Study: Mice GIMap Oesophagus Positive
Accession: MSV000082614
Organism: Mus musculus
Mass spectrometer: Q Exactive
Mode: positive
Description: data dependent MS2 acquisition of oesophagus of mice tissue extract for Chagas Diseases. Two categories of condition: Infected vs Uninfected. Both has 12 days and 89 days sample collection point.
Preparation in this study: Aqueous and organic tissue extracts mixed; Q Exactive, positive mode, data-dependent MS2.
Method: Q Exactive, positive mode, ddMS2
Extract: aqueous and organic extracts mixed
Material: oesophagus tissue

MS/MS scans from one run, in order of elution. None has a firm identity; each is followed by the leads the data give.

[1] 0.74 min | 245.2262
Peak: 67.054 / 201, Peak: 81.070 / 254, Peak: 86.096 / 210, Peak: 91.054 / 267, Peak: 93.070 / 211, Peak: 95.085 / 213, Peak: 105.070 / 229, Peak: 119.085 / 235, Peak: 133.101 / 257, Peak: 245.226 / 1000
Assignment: Low-mass fragments fit 133.101 C10H13+, 119.085 C9H11+, 105.070 C8H9+, 95.085 C7H11+, 93.070 C7H9+, 91.054 C7H7+, 81.070 C6H9+, 67.054 C5H7+. No confident formula. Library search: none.

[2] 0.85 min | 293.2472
Peak: 55.055 / 107 (C4H7+), Peak: 67.054 / 913 (C5H7+), Peak: 79.054 / 151 (C6H7+), Peak: 81.070 / 1000 (C6H9+), Peak: 93.070 / 140 (C7H9+), Peak: 95.085 / 810 (C7H11+), Peak: 109.101 / 394 (C8H13+), Peak: 123.117 / 243 (C9H15+), Peak: 261.221 / 112 (C18H29O+ loss of CH4O), Peak: 293.247 / 346 (C19H33O2+ precursor)
Assignment: Tentatively the lipid FA 18:3 methyl ester (C19H32O2, [M+H]+). Estimated probability 0.59.

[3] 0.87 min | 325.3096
Peak: 55.055 / 351 (C4H7+), Peak: 57.070 / 235 (C4H9+), Peak: 69.070 / 348 (C5H9+), Peak: 71.086 / 247 (C5H11+), Peak: 81.070 / 368 (C6H9+), Peak: 83.085 / 263 (C6H11+), Peak: 95.085 / 301 (C7H11+), Peak: 97.101 / 252 (C7H13+), Peak: 275.273 / 253 (C20H35+ loss of CH6O2), Peak: 293.211 / 1000
Assignment: The ion is C21H41O2+. Likely class: Fatty Acyls. Estimated probability 0.95.

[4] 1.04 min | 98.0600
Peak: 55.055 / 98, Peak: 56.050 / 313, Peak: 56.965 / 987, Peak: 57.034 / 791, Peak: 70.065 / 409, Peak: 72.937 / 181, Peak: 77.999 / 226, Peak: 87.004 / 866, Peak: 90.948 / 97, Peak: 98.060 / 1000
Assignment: The ion is C5H8NO+. This scan alone may not settle the call.

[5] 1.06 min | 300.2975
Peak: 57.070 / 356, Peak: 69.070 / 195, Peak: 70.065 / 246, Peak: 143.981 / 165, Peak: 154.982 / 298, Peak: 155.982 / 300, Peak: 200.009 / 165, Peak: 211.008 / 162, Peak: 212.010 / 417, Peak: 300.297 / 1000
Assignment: Low-mass fragments fit 70.065 C4H8N+, 69.070 C5H9+, 57.070 C4H9+. No confident formula. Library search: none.

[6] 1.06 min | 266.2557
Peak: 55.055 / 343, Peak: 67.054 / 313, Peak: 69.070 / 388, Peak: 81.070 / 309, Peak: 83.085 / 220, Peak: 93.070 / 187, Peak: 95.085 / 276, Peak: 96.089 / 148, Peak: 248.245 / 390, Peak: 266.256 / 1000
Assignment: Precursor loses H2O to 248.245. Low-mass fragments fit 55.055 C4H7+. No confident formula. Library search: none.

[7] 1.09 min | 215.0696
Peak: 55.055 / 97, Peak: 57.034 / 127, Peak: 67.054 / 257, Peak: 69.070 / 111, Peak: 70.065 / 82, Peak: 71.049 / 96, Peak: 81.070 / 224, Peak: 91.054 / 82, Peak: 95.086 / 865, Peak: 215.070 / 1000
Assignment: Formula candidates: C13H11O3+ 0.73. If C13H11O3+: main product ions: 91.054 C7H7+, 67.054 C5H7+, 57.034 C3H5O+. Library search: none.

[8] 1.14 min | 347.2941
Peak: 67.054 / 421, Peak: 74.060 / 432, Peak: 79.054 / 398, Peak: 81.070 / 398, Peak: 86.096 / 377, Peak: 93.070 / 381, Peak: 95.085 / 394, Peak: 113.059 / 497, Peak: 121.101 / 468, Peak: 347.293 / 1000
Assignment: Low-mass fragments fit 121.101 C9H13+, 113.059 C6H9O2+, 95.085 C7H11+, 93.070 C7H9+, 86.096 C5H12N+, 81.070 C6H9+, 79.054 C6H7+, 74.060 C3H8NO+, 67.054 C5H7+. No confident formula. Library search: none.

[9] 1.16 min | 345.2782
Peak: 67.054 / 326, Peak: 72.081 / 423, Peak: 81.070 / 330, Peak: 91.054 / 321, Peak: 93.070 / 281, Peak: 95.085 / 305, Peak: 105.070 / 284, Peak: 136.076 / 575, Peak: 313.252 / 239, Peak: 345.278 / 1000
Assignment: Precursor loses CH4O to 313.252. Low-mass fragments fit 136.076 C8H10NO+, 105.070 C8H9+, 95.085 C7H11+, 93.070 C7H9+, 91.054 C7H7+, 81.070 C6H9+, 72.081 C4H10N+, 67.054 C5H7+. No confident formula. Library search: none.

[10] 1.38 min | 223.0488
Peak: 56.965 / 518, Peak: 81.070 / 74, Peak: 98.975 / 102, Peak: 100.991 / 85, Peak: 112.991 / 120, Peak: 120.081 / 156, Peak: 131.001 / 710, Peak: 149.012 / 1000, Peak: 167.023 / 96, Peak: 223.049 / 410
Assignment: No confident formula. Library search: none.

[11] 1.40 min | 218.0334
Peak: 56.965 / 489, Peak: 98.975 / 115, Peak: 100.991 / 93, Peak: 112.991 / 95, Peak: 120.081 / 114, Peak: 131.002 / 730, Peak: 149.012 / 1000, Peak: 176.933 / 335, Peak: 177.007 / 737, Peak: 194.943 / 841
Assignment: No confident formula. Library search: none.

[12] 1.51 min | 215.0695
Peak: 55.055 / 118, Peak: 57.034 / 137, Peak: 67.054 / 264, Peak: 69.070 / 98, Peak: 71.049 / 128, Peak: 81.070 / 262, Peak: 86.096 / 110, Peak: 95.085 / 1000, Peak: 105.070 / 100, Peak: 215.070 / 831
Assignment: Low-mass fragments fit 105.070 C8H9+, 95.085 C7H11+, 86.096 C5H12N+, 81.070 C6H9+, 71.049 C4H7O+, 69.070 C5H9+, 67.054 C5H7+, 57.034 C3H5O+, 55.055 C4H7+. Formula candidates: C9H12KN4+ 0.12. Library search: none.

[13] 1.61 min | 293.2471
Peak: 67.054 / 904 (C5H7+), Peak: 79.054 / 134 (C6H7+), Peak: 81.070 / 1000 (C6H9+), Peak: 93.070 / 140 (C7H9+), Peak: 95.085 / 816 (C7H11+), Peak: 109.101 / 425 (C8H13+), Peak: 121.101 / 111 (C9H13+), Peak: 123.117 / 248 (C9H15+), Peak: 261.221 / 114 (C18H29O+ loss of CH4O), Peak: 293.247 / 376 (C19H33O2+ precursor)
Assignment: Tentatively the lipid FA 18:3 methyl ester (C19H32O2, [M+H]+). Estimated probability 0.59.

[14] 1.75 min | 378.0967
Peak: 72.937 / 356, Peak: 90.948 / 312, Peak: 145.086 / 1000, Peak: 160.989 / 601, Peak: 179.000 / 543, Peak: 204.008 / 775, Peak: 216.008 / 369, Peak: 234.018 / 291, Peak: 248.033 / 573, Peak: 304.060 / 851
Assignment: Low-mass fragments fit 145.086 C7H13O3+. Formula candidates: C13H20N3O8S+ 0.16. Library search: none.

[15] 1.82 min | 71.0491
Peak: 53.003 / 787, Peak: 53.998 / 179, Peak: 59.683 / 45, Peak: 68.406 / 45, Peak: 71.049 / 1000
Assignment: The ion is C4H7O+. Possibly formed in the source.

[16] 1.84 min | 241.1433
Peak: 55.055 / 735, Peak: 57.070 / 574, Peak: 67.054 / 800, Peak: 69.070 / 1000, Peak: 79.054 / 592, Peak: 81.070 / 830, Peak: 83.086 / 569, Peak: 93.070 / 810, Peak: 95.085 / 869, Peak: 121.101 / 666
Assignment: Precursor loses C6H10O4 to 95.085. Low-mass fragments fit 121.101 C9H13+, 95.085 C7H11+, 93.070 C7H9+, 83.086 C6H11+, 81.070 C6H9+, 79.054 C6H7+, 69.070 C5H9+, 67.054 C5H7+, 57.070 C4H9+, 55.055 C4H7+. No confident formula. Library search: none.

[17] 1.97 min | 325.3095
Peak: 55.055 / 301 (C4H7+), Peak: 67.054 / 233 (C5H7+), Peak: 69.070 / 371 (C5H9+), Peak: 71.086 / 253 (C5H11+), Peak: 81.070 / 329 (C6H9+), Peak: 83.085 / 249 (C6H11+), Peak: 95.085 / 269 (C7H11+), Peak: 97.101 / 278 (C7H13+), Peak: 275.273 / 209 (C20H35+ loss of CH6O2), Peak: 293.211 / 1000
Assignment: The ion is C21H41O2+. Likely class: Fatty Acyls. Estimated probability 0.95.

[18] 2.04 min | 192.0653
Peak: 55.935 / 44, Peak: 72.937 / 45, Peak: 90.948 / 67, Peak: 105.954 / 40, Peak: 123.964 / 120, Peak: 132.958 / 66, Peak: 133.966 / 102, Peak: 146.060 / 1000 (C9H8NO+ loss of CH2O2), Peak: 151.976 / 72, Peak: 174.055 / 44 (C10H8NO2+ loss of H2O)
Assignment: [M+H]+ of C10H9NO3; a weak lead is 5-hydroxyindole-3-acetic acid, O=C(O)Cc1c[nH]c2ccc(O)cc12 or something close to it. Estimated probability 0.69.
Candidates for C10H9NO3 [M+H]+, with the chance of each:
  5-hydroxyindole-3-acetic acid, O=C(O)Cc1c[nH]c2ccc(O)cc12: 36%
  (2-oxo-2,3-dihydro-1H-indol-3-yl)acetic acid, O=C(O)CC1C(O)=Nc2ccccc21: 7%
  other: 57%

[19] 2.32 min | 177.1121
Peak: 56.965 / 64, Peak: 57.070 / 1000 (C4H9+), Peak: 85.065 / 338 (C5H9O+ loss of C3H8O3), Peak: 89.038 / 211 (C7H5+ loss of CH12O4), Peak: 103.075 / 85 (C5H11O2+ loss of C3H6O2), Peak: 117.033 / 418, Peak: 145.028 / 700, Peak: 149.012 / 58, Peak: 149.060 / 150, Peak: 159.102 / 139 (C8H15O3+ loss of H2O)
Assignment: C8H17O4+; most likely C8H16O4 as [M+H]+. No structure assigned. Estimated probability 0.71.

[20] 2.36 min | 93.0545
Peak: 53.039 / 117, Peak: 57.034 / 1000 (C3H5O+ loss of 2 H2O), Peak: 70.042 / 23, Peak: 75.044 / 39, Peak: 86.084 / 20, Peak: 91.054 / 280
Assignment: [M+H]+ of C3H8O3; best candidate, uncertain: Glycerol, OCC(O)CO. Likely class: Organooxygen compounds. Estimated probability 0.70.
Candidates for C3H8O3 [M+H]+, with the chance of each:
  Glycerol, OCC(O)CO: 70%
  other: 30%

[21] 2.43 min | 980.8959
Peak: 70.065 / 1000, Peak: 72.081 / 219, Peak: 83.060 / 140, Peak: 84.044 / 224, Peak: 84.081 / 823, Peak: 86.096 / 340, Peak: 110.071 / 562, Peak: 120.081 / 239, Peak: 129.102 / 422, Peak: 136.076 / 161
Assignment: Low-mass fragments fit 136.076 C8H10NO+, 129.102 C6H13N2O+, 120.081 C8H10N+, 110.071 C5H8N3+, 86.096 C5H12N+, 84.081 C5H10N+, 84.044 C4H6NO+, 83.060 C4H7N2+, 72.081 C4H10N+, 70.065 C4H8N+. No confident formula. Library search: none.

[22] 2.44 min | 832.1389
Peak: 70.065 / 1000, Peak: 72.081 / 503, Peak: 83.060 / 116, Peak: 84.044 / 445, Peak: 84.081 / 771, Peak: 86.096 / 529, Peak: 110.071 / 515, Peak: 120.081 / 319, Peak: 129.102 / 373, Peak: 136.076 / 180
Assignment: Low-mass fragments fit 136.076 C8H10NO+, 129.102 C6H13N2O+, 120.081 C8H10N+, 110.071 C5H8N3+, 86.096 C5H12N+, 84.081 C5H10N+, 84.044 C4H6NO+, 83.060 C4H7N2+, 72.081 C4H10N+, 70.065 C4H8N+. No confident formula. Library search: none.

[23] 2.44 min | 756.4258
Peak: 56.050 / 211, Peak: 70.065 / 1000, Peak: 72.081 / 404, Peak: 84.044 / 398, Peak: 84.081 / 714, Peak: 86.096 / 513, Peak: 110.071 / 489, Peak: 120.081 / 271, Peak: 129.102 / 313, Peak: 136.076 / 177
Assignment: Low-mass fragments fit 136.076 C8H10NO+, 129.102 C6H13N2O+, 120.081 C8H10N+, 110.071 C5H8N3+, 86.096 C5H12N+, 84.081 C5H10N+, 84.044 C4H6NO+, 72.081 C4H10N+, 70.065 C4H8N+, 56.050 C3H6N+. Formula candidates: C37H62N3O13+ 0.18. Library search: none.

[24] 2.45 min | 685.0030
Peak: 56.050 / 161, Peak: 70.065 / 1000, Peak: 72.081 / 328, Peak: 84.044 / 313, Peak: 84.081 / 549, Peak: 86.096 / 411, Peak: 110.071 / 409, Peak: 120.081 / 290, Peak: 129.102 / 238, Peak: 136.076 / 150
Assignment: Low-mass fragments fit 136.076 C8H10NO+, 129.102 C6H13N2O+, 120.081 C8H10N+, 110.071 C5H8N3+, 86.096 C5H12N+, 84.081 C5H10N+, 84.044 C4H6NO+, 72.081 C4H10N+, 70.065 C4H8N+, 56.050 C3H6N+. No confident formula. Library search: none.

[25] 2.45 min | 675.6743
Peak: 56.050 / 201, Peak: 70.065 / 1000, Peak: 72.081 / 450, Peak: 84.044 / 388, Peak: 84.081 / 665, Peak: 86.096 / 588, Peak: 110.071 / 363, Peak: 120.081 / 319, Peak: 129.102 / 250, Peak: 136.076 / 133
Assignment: Low-mass fragments fit 136.076 C8H10NO+, 129.102 C6H13N2O+, 120.081 C8H10N+, 110.071 C5H8N3+, 86.096 C5H12N+, 84.081 C5H10N+, 84.044 C4H6NO+, 72.081 C4H10N+, 70.065 C4H8N+, 56.050 C3H6N+. Formula candidates: C44H87N2O2+ 0.45. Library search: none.

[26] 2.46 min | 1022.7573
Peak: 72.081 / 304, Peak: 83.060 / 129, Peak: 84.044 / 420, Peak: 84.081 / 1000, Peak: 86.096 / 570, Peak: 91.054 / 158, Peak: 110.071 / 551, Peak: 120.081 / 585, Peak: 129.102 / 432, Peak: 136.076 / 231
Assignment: Low-mass fragments fit 136.076 C8H10NO+, 129.102 C6H13N2O+, 120.081 C8H10N+, 110.071 C5H8N3+, 91.054 C7H7+, 86.096 C5H12N+, 84.081 C5H10N+, 84.044 C4H6NO+, 83.060 C4H7N2+, 72.081 C4H10N+. No confident formula. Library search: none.

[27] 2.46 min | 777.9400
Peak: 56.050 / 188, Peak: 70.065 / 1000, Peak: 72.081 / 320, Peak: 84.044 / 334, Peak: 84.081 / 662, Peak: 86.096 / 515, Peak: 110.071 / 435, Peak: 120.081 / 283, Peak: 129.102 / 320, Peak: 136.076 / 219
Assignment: Low-mass fragments fit 136.076 C8H10NO+, 129.102 C6H13N2O+, 120.081 C8H10N+, 110.071 C5H8N3+, 86.096 C5H12N+, 84.081 C5H10N+, 84.044 C4H6NO+, 72.081 C4H10N+, 70.065 C4H8N+, 56.050 C3H6N+. No confident formula. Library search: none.

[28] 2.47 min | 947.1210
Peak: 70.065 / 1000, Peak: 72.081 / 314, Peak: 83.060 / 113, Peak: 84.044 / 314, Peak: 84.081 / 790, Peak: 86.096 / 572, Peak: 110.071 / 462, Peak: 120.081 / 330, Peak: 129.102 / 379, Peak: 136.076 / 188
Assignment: Low-mass fragments fit 136.076 C8H10NO+, 129.102 C6H13N2O+, 120.081 C8H10N+, 110.071 C5H8N3+, 86.096 C5H12N+, 84.081 C5H10N+, 84.044 C4H6NO+, 83.060 C4H7N2+, 72.081 C4H10N+, 70.065 C4H8N+. No confident formula. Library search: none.

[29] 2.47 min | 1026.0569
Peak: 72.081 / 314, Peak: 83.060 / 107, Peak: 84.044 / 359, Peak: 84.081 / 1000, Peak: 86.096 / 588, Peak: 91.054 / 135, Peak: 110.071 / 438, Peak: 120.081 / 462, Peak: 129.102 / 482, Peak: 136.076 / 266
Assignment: Low-mass fragments fit 136.076 C8H10NO+, 129.102 C6H13N2O+, 120.081 C8H10N+, 110.071 C5H8N3+, 91.054 C7H7+, 86.096 C5H12N+, 84.081 C5H10N+, 84.044 C4H6NO+, 83.060 C4H7N2+, 72.081 C4H10N+. No confident formula. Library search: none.

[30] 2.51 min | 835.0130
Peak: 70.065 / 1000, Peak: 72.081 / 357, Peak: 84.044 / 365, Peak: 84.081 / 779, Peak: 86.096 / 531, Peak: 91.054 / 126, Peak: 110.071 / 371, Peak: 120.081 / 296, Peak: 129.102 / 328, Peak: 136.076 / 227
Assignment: Low-mass fragments fit 136.076 C8H10NO+, 129.102 C6H13N2O+, 120.081 C8H10N+, 110.071 C5H8N3+, 91.054 C7H7+, 86.096 C5H12N+, 84.081 C5H10N+, 84.044 C4H6NO+, 72.081 C4H10N+, 70.065 C4H8N+. No confident formula. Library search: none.

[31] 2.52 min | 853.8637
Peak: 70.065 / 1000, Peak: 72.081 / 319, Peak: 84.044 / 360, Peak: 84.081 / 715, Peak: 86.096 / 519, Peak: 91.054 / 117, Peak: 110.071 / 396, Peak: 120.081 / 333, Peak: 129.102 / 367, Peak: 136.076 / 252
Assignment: Low-mass fragments fit 136.076 C8H10NO+, 129.102 C6H13N2O+, 120.081 C8H10N+, 110.071 C5H8N3+, 91.054 C7H7+, 86.096 C5H12N+, 84.081 C5H10N+, 84.044 C4H6NO+, 72.081 C4H10N+, 70.065 C4H8N+. No confident formula. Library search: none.

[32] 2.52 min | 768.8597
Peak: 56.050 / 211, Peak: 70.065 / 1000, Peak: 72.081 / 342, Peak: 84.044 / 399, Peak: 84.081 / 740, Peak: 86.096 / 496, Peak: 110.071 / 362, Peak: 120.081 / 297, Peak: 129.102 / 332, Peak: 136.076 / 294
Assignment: Low-mass fragments fit 136.076 C8H10NO+, 129.102 C6H13N2O+, 120.081 C8H10N+, 110.071 C5H8N3+, 86.096 C5H12N+, 84.081 C5H10N+, 84.044 C4H6NO+, 72.081 C4H10N+, 70.065 C4H8N+, 56.050 C3H6N+. No confident formula. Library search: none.

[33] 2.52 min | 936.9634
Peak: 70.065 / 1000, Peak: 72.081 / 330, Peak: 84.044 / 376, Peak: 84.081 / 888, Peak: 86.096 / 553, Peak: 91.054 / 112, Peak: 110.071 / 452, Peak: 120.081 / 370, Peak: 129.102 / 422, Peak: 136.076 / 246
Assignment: Low-mass fragments fit 136.076 C8H10NO+, 129.102 C6H13N2O+, 120.081 C8H10N+, 110.071 C5H8N3+, 91.054 C7H7+, 86.096 C5H12N+, 84.081 C5H10N+, 84.044 C4H6NO+, 72.081 C4H10N+, 70.065 C4H8N+. No confident formula. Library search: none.

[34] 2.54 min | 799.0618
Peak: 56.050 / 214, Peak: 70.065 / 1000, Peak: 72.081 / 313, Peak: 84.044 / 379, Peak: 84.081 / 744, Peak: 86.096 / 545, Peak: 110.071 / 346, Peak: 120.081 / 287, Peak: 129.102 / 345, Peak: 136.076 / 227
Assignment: Low-mass fragments fit 136.076 C8H10NO+, 129.102 C6H13N2O+, 120.081 C8H10N+, 110.071 C5H8N3+, 86.096 C5H12N+, 84.081 C5H10N+, 84.044 C4H6NO+, 72.081 C4H10N+, 70.065 C4H8N+, 56.050 C3H6N+. No confident formula. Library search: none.
